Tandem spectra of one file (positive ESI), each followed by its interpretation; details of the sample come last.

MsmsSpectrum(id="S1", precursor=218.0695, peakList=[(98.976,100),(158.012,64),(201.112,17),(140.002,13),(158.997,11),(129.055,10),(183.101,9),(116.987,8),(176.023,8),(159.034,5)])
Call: Reads as calcium adduct ion (CaC7H16NO4+). Confidence 0.62. RT = 15.0 min

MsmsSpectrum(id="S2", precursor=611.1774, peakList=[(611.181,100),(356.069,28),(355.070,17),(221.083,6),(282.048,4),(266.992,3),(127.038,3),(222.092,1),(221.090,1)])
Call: Likely siloxane background ion. Confidence 0.95. RT = 16.4 min

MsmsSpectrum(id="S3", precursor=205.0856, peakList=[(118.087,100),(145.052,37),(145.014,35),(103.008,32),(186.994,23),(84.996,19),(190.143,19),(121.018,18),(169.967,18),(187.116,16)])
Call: Formula: undetermined. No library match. RT = 18.0 min

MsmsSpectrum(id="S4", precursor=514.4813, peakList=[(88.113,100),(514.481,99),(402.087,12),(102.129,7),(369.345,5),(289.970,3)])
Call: Fragments with one fitting formula: 88.113 C5H14N+. Formula candidates: C31H64NO4+ 0.56. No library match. RT = 16.3 min

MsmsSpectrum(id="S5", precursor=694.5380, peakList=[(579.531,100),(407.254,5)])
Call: Tentative composition C37H77NO8P+. This ion alone may not settle the call. RT = 17.9 min

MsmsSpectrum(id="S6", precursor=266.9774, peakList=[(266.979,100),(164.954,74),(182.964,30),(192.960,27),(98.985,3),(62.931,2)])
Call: Likely inorganic or metal-containing ion. Confidence 0.80. RT = 17.8 min

MsmsSpectrum(id="S7", precursor=760.5788, peakList=[(760.581,100,"precursor"),(184.073,18,"C5H15NO4P+"),(185.076,1),(281.052,1),(505.106,1)])
Call: Ion C42H83NO8P+, likely [M]+ of C42H83NO8P; structure open. Confidence 0.81. RT = 13.7 min

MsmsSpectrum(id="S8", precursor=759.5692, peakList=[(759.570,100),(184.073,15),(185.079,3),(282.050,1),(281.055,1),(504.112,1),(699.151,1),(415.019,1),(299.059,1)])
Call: Likely the lipid PC 34:2 (C42H80NO8P, [M+H]+). The selected precursor is its M+1 isotope peak. Confidence 0.90. RT = 14.0 min

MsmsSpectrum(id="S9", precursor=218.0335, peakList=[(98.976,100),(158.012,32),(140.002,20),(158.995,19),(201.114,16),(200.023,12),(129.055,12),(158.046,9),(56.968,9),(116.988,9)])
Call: Reads as calcium adduct ion (CaC6H12NO5+). Confidence 0.62. RT = 18.5 min

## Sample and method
Organism: Rattus norvegicus
Run details: method: reversed phase LC-QTOF; material: plasma; genotype: high capacity runner; time: 52 weeks of diet; treatment: ad libitum feeding; feeding state: Fast
Dataset: Metabolomics Workbench ST000758 - GNPS - Effects of caloric restriction in HCR/LCR rats
MassIVE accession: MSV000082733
